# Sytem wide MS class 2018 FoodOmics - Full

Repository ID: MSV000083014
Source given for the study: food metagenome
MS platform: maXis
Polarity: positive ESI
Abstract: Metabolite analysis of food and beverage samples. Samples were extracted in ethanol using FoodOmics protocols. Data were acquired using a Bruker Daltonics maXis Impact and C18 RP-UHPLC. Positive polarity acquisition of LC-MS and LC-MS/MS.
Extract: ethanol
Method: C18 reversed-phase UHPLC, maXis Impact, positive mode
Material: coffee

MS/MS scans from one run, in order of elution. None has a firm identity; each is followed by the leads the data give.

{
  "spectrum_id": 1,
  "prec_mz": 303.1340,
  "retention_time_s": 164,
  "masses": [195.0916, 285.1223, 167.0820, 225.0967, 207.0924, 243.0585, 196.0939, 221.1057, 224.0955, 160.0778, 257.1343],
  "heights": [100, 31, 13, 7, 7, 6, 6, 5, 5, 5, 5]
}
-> Tentatively Aspergillspin B, OCC(O)C(O)CC(O)c1nccc2c1[nH]c1ccccc12 or a related isomer (C16H18N2O4, [M+H]+). Estimated probability 0.52.
Peak formulas, by exact mass: 285.1223 C16H17N2O3+ loss of H2O | 207.0924 C14H11N2+ loss of C2H8O4 | 195.0916 C13H11N2+ loss of C3H8O4 | 167.0820 C8H11N2O2+ loss of C8H8O2
Chance of each structure for C16H18N2O4 [M+H]+: Aspergillspin B, OCC(O)C(O)CC(O)c1nccc2c1[nH]c1ccccc12: 36% | none of these: 64%

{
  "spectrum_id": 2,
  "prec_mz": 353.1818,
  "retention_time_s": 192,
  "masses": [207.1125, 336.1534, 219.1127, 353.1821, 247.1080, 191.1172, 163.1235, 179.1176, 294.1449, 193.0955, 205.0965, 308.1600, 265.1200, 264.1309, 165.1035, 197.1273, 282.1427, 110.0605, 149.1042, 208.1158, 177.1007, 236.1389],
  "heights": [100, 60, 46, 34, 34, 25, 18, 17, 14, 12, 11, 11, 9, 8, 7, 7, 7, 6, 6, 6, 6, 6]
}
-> Precursor loses CH3NO to 308.1600. Small ions: 163.1235 C10H15N2+, 110.0605 C6H8NO+.

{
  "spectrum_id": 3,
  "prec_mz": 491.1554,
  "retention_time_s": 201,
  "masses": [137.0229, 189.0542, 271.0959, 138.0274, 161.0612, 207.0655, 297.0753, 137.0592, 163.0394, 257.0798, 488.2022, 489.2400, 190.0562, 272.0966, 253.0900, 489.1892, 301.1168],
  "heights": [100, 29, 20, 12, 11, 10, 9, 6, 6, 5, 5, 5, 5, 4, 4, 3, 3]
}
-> Tentative composition C24H27O11+. Estimated probability 0.75.
Peak formulas, by exact mass: 297.0753 C17H13O5+ loss of C7H14O6 | 271.0959 C16H15O4+ | 207.0655 C11H11O4+ | 189.0542 C11H9O3+ | 163.0394 C9H7O3+ | 137.0592 C8H9O2+ | 137.0229 C7H5O3+

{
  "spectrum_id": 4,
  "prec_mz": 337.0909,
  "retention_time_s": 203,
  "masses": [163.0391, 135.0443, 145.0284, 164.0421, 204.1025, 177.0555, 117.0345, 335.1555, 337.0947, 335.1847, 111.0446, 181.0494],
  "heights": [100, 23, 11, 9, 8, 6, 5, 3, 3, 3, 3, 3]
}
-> C16H17O8+; most likely C16H16O8 as [M+H]+. No structure assigned. Estimated probability 0.78.
Peak formulas, by exact mass: 337.0947 C16H17O8+ precursor | 177.0555 C10H9O3+ loss of C6H8O5 | 163.0391 C9H7O3+ loss of C7H10O5 | 145.0284 C9H5O2+ loss of C7H12O6 | 135.0443 C8H7O2+ | 117.0345 C8H5O+
Chance of each structure for C16H16O8 [M+H]+: Dactylifric acid, O=C(C=Cc1ccc(O)c(O)c1)OC1C=C(C(=O)O)CC(O)C1O: 14% | 3-Caffeoylquinic acid lactone, O=C(C=Cc1ccc(O)c(O)c1)OC1CC2(O)CC(OC2=O)C1O: 9% | 4-o-caffeoylshikimic acid, O=C(C=Cc1ccc(O)c(O)c1)OC1C(O)C=C(C(=O)O)CC1O: 7% | O=C(C=Cc1ccc(O)c(O)c1)OC12CC(O)C(O)C(C1)OC2=O: 5% | none of these: 65%

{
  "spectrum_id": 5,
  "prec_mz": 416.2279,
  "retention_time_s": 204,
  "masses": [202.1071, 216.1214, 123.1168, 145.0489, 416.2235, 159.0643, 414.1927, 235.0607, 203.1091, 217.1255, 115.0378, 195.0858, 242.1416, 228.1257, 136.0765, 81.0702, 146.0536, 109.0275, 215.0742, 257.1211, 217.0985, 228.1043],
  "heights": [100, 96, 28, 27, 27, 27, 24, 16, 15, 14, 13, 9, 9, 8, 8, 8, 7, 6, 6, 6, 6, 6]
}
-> C20H34NO8+; most likely C20H33NO8 as [M+H]+. No structure assigned. This scan alone may not settle the call. Estimated probability 0.89.
Peak formulas, by exact mass: 416.2235 C20H34NO8+ precursor | 202.1071 C9H16NO4+ | 195.0858 C7H15O6+ | 159.0643 C7H11O4+ | 145.0489 C6H9O4+ | 136.0765 C8H10NO+ | 123.1168 C9H15+ | 109.0275 C6H5O2+ | 81.0702 C6H9+

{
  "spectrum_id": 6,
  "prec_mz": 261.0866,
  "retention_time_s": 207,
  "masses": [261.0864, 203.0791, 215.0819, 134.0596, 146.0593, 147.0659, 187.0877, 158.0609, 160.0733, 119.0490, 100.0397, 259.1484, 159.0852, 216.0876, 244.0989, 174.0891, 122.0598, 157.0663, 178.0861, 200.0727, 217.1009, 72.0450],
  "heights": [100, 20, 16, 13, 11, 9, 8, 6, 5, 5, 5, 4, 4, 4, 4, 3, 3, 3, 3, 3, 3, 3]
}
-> Tentative composition C13H13N2O4+. This scan alone may not settle the call.

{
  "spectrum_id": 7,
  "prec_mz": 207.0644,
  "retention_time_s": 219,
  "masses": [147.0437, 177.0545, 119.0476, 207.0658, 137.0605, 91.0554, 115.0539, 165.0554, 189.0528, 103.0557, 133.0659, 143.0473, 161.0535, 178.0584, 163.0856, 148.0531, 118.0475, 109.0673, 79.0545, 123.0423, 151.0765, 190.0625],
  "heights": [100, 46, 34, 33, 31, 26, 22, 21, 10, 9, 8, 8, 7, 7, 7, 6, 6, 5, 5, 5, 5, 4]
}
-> Tentative composition C11H11O4+. Estimated probability 0.85.
Peak formulas, by exact mass: 207.0658 C11H11O4+ precursor | 177.0545 C10H9O3+ loss of CH2O | 165.0554 C9H9O3+ loss of C2H2O | 147.0437 C9H7O2+ loss of C2H4O2 | 137.0605 C8H9O2+ loss of C3H2O2 | 115.0539 C9H7+ loss of C2H4O4 | 79.0545 C6H7+ loss of C5H4O4

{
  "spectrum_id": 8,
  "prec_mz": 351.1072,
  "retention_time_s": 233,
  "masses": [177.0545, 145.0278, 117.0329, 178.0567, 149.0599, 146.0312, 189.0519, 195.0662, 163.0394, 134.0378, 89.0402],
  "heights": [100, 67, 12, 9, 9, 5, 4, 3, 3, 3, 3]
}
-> Composition C17H19O8+; not identified further. Likely class: Cinnamic acids and derivatives. Estimated probability 1.00.
Peak formulas, by exact mass: 177.0545 C10H9O3+ loss of C7H10O5 | 149.0599 C9H9O2+ | 145.0278 C9H5O2+ | 117.0329 C8H5O+
Chance of each structure: 3-O-Feruloylquinic acid, COc1cc(C=CC(=O)OC2CC(O)(C(=O)O)CC(O)C2O)ccc1O as [M+H-H2O]+: 30% | 3-Feruloyl-1,5-quinolactone, COc1cc(C=CC(=O)OC2CC3(O)CC(OC3=O)C2O)ccc1O as [M+H]+: 10% | 4-Feruloyl-1,5-quinolactone, COc1cc(C=CC(=O)OC2C(O)CC3(O)CC2OC3=O)ccc1O as [M+H]+: 8% | 4-Feruloylquinic acid, COc1cc(C=CC(=O)OC2C(O)CC(O)(C(=O)O)CC2O)ccc1O as [M+H-H2O]+: 7% | COc1cc(C=CC(=O)OC2CC(C(=O)O)=CC(O)C2O)ccc1O as [M+H]+: 4% | none of these: 41%

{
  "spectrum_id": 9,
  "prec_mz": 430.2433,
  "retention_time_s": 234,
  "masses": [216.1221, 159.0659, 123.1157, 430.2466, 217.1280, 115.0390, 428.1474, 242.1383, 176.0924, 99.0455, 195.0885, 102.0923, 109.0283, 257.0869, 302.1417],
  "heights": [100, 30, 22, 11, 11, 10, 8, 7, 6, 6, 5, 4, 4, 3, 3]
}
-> Likely COC(=O)CCC(=O)OCCN1C(C)(C)CC(OC(=O)CCC(=O)OC)CC1(C)C (C21H35NO8, [M+H]+). Estimated probability 0.77.
Peak formulas, by exact mass: 430.2466 C21H36NO8+ precursor | 242.1383 C12H20NO4+ loss of C9H16O4 | 216.1221 C10H18NO4+ | 176.0924 C7H14NO4+ | 159.0659 C7H11O4+ from *CCOC(=O)CCC(=O)OC | 115.0390 C5H7O3+ from *C(=O)CCC(=O)OC | 102.0923 C5H12NO+
Chance of each structure for C21H35NO8 [M+H]+: COC(=O)CCC(=O)OCCN1C(C)(C)CC(OC(=O)CCC(=O)OC)CC1(C)C: 77% | none of these: 23%

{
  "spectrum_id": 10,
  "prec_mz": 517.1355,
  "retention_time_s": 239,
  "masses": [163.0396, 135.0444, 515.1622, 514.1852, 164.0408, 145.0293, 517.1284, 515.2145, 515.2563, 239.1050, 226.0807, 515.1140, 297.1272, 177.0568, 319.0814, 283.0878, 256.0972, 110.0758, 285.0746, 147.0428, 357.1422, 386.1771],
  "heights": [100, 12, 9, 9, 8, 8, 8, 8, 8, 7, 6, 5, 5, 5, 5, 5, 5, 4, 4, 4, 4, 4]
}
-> Tentative composition C25H25O12+. Estimated probability 0.80.
Peak formulas, by exact mass: 517.1284 C25H25O12+ precursor | 319.0814 C16H15O7+ loss of C9H10O5 | 297.1272 C22H17O+ | 163.0396 C9H7O3+ | 145.0293 C9H5O2+ | 135.0444 C8H7O2+
Chance of each structure for C25H24O12 [M+H]+: O=C(C=Cc1ccc(O)c(O)c1)OC1CC(O)(C(=O)O)CC(O)C1OC(=O)C=Cc1cc(O)cc(O)c1: 5% | Isochlorogenic acid A, O=C(C=Cc1ccc(O)c(O)c1)OC1CC(O)(C(=O)O)CC(OC(=O)C=Cc2ccc(O)c(O)c2)C1O: 4% | 3,4-di-O-caffeoylquinic acid, O=C(C=Cc1ccc(O)c(O)c1)OC1CC(O)(C(=O)O)CC(O)C1OC(=O)C=Cc1ccc(O)c(O)c1: 3% | none of these: 88%

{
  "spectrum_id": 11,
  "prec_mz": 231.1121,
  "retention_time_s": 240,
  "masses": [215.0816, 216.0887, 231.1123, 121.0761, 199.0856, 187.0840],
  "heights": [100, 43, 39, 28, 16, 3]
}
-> C13H15N2O2+; most likely C13H14N2O2 as [M+H]+. No structure assigned. Estimated probability 0.85.
Peak formulas, by exact mass: 231.1123 C13H15N2O2+ precursor | 216.0887 C12H12N2O2+• | 215.0816 C12H11N2O2+ loss of CH4 | 121.0761 C7H9N2+ loss of C6H6O2
Chance of each structure for C13H14N2O2 [M+H]+: 2-methoxy-4-[(E)-2-(5-methyl-1H-pyrazol-3-yl)ethenyl]phenol, COc1cc(C=Cc2cc(C)[nH]n2)ccc1O: 8% | 3-methoxy-4-[(E)-2-(5-methyl-1H-pyrazol-3-yl)ethenyl]phenol, COc1cc(O)ccc1C=Cc1cc(C)[nH]n1: 5% | 2-methoxy-5-[2-(5-methyl-1H-pyrazol-3-yl)ethenyl]phenol, COc1ccc(C=Cc2cc(C)[nH]n2)cc1O: 4% | none of these: 83%

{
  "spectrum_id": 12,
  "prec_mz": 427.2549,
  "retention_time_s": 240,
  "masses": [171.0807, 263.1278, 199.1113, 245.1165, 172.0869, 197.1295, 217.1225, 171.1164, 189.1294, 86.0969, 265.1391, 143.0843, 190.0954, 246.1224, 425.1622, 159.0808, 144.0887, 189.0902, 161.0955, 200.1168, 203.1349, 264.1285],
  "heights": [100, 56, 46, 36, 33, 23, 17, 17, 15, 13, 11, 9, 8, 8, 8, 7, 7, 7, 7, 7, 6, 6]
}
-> C20H35N4O6+; most likely C20H34N4O6 as [M+H]+. No structure assigned. This scan alone may not settle the call. Estimated probability 0.77.
Peak formulas, by exact mass: 265.1391 C10H21N2O6+ loss of C10H14N2 | 263.1278 C15H19O4+ loss of C5H16N4O2 | 217.1225 C14H17O2+ | 199.1113 C14H15O+ | 189.0902 C12H13O2+ | 171.1164 C13H15+ | 171.0807 C12H11O+ | 161.0955 C11H13O+ | 159.0808 C11H11O+ | 86.0969 C5H12N+
Chance of each structure for C20H34N4O6 [M+H]+: CC(C)CC(NC(=O)C(CC(C)C)NC(=O)C1CCC(=O)N1)C(=O)NC(C)C(=O)O (in silico): 6% | CCC(C)C(NC(=O)C1CCC(=O)N1)C(=O)NC(C(=O)NC(C)C(=O)O)C(C)CC (in silico): 4% | none of these: 90%

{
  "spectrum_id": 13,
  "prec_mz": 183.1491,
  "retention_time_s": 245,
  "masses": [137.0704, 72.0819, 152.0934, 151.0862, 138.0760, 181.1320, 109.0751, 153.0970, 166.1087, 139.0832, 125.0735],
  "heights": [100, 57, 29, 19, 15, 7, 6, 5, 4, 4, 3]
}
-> Composition C10H19N2O+; not identified further. This scan alone may not settle the call. Some main peaks are unassigned, so the spectrum may be mixed.

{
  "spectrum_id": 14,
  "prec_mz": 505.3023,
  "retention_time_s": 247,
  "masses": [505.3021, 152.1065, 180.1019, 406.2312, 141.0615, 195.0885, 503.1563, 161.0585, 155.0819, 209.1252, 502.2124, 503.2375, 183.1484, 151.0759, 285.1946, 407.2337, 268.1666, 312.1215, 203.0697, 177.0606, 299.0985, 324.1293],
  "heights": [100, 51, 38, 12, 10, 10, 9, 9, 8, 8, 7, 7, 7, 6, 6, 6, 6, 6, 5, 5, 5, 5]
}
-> Small ions: 155.0819 C7H11N2O2+, 151.0759 C9H11O2+.

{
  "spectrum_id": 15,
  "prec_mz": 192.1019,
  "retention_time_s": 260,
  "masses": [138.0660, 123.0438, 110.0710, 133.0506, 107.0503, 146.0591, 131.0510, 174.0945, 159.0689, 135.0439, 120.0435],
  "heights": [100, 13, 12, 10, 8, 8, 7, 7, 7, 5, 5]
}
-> Composition C11H14NO2+; not identified further. This scan alone may not settle the call. Some main peaks are unassigned, so the spectrum may be mixed.

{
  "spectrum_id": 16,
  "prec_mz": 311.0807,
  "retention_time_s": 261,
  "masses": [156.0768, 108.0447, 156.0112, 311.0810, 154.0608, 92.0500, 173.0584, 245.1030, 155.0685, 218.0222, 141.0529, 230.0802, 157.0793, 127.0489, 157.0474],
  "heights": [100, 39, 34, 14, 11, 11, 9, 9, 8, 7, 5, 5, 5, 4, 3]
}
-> Likely Sulfadimethoxine, COc1cc(NS(=O)(=O)c2ccc(N)cc2)nc(OC)n1 (C12H14N4O4S, [M+H]+). Estimated probability 0.79.
Peak formulas, by exact mass: 311.0810 C12H15N4O4S+ precursor | 245.1030 C12H13N4O2+ loss of H2O2S | 218.0222 C6H8N3O4S+ from *S(=O)(=O)Nc1cc(OC)nc(OC)n1 | 156.0768 C6H10N3O2+ from *Nc1cc(OC)nc(OC)n1 | 156.0112 C6H6NO2S+ from *S(=O)(=O)c1ccc(N)cc1 | 154.0608 C6H8N3O2+ from *Nc1cc(OC)nc(OC)n1 | 108.0447 C6H6NO+ | 92.0500 C6H6N+ from *c1ccc(N)cc1
Chance of each structure for C12H14N4O4S [M+H]+: Sulfadimethoxine, COc1cc(NS(=O)(=O)c2ccc(N)cc2)nc(OC)n1: 79% | sulphamoprine, COc1cc(OC)nc(NS(=O)(=O)c2ccc(N)cc2)n1: 9% | Sulfadoxine, COc1ncnc(NS(=O)(=O)c2ccc(N)cc2)c1OC: 5% | none of these: 7%

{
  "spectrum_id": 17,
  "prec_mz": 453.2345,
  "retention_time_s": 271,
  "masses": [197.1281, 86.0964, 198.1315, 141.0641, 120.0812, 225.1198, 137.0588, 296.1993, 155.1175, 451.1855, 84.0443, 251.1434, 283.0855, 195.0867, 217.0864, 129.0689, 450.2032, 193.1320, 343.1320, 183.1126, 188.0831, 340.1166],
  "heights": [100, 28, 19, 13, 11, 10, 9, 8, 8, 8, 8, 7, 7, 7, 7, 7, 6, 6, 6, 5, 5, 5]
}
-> Tentative composition C21H33N4O7+. Estimated probability 0.67.
Peak formulas, by exact mass: 251.1434 C18H19O+ | 225.1198 C6H17N4O5+ | 217.0864 C13H13O3+ | 197.1281 C10H17N2O2+ | 183.1126 C9H15N2O2+ | 155.1175 C8H15N2O+ | 120.0812 C8H10N+ | 86.0964 C5H12N+ | 84.0443 C4H6NO+

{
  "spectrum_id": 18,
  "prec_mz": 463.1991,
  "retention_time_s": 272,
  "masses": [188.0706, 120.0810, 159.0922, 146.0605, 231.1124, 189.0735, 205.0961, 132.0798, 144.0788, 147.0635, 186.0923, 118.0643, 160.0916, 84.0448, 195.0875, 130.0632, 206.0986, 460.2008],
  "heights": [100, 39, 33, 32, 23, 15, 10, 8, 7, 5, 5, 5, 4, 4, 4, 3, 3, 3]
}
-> C25H27N4O5+; most likely C25H26N4O5 as [M+H]+. No structure assigned. Estimated probability 0.90.
Peak formulas, by exact mass: 231.1124 C13H15N2O2+ | 188.0706 C11H10NO2+ | 186.0923 C12H12NO+ | 159.0922 C10H11N2+ | 146.0605 C9H8NO+ | 132.0798 C9H10N+ | 120.0810 C8H10N+ | 118.0643 C8H8N+
Chance of each structure for C25H26N4O5 [M+H]+: O=C1CCC(C(=O)NC(Cc2ccccc2)C(=O)NC(Cc2c[nH]c3ccccc23)C(=O)O)N1 (in silico): 18% | O=C(CCC1NC(=O)C(Cc2ccccc2)NC1=O)NC(Cc1c[nH]c2ccccc12)C(=O)O: 10% | none of these: 72%

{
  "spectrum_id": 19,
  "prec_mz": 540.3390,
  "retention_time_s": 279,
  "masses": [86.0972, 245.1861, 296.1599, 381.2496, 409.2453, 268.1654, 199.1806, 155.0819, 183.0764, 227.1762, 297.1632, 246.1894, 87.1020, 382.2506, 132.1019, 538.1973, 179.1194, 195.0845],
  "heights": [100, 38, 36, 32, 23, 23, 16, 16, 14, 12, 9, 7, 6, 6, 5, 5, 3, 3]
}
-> C26H46N5O7+; most likely C26H45N5O7 as [M+H]+. No structure assigned. Likely class: Polypeptides. Estimated probability 0.90.
Peak formulas, by exact mass: 409.2453 C20H33N4O5+ loss of C6H13NO2 | 381.2496 C19H33N4O4+ loss of C7H13NO3 | 296.1599 C14H22N3O4+ | 268.1654 C13H22N3O3+ | 245.1861 C12H25N2O3+ | 227.1762 C12H23N2O2+ | 199.1806 C11H23N2O+ | 183.0764 C8H11N2O3+ | 155.0819 C7H11N2O2+ | 132.1019 C6H14NO2+ | 86.0972 C5H12N+

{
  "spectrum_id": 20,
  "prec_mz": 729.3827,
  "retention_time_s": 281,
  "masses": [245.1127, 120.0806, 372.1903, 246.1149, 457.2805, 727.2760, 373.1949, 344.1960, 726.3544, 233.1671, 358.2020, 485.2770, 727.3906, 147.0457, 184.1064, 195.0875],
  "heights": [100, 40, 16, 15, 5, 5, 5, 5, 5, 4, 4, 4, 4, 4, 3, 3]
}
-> C36H53N6O10+; most likely C36H52N6O10 as [M+H]+. No structure assigned. Estimated probability 0.74.
Peak formulas, by exact mass: 344.1960 C19H26N3O3+ | 245.1127 C10H17N2O5+ | 120.0806 C8H10N+

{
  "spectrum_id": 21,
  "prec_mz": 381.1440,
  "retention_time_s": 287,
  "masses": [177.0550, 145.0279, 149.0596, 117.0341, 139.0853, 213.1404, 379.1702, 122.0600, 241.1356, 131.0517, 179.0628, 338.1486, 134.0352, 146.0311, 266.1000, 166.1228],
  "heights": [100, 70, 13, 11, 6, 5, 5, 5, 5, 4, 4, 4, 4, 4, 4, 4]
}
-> Likely COc1cc(C=CC(=O)NC(Cc2c[nH]c3ccccc23)C(=O)O)ccc1O or a close isomer (C21H20N2O5, [M+H]+). Estimated probability 0.81.
Peak formulas, by exact mass: 177.0550 C10H9O3+ | 149.0596 C9H9O2+ | 145.0279 C9H5O2+ | 122.0600 C7H8NO+ | 117.0341 C8H5O+
Chance of each structure for C21H20N2O5 [M+H]+: COc1cc(C=CC(=O)NC(Cc2c[nH]c3ccccc23)C(=O)O)ccc1O: 43% | COc1cc(C=CC(=O)OC(=O)C(N)Cc2c[nH]c3ccccc23)ccc1O (in silico): 5% | none of these: 52%

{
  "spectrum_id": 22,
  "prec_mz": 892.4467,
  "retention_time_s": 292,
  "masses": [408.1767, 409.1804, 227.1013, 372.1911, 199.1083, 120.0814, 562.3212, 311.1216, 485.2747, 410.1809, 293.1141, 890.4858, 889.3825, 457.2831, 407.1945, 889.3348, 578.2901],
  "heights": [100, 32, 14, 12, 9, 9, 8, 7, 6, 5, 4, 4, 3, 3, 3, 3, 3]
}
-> C45H62N7O12+; most likely C45H61N7O12 as [M+H]+. No structure assigned. Estimated probability 0.76.
Peak formulas, by exact mass: 372.1911 C20H26N3O4+ | 227.1013 C8H13N5O3+• | 199.1083 C9H15N2O3+ | 120.0814 C8H10N+
